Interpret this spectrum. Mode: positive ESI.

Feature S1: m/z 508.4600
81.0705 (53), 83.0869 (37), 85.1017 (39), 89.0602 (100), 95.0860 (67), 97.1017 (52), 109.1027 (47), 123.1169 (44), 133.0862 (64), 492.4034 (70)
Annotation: Low-mass fragments fit 123.1169 C9H15+, 97.1017 C7H13+, 95.0860 C7H11+, 89.0602 C4H9O2+, 85.1017 C6H13+, 83.0869 C6H11+, 81.0705 C6H9+. Possible markers: 89.0602 (polyethylene glycol unit). No confident formula. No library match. Retention time: 6.2 min.

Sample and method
Study organism: Homo sapiens
Mass spectrometer: Q Exactive
Preparation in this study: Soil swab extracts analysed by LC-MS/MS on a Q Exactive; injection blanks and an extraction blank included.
Health: pre rupture
Material: soil beneath corpse left hip
Treatment: corpse decomposition
Time: 4 days since placement
Setting: pine forest
Data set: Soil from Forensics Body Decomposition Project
Tags: Corpse, Swab, Decomposition
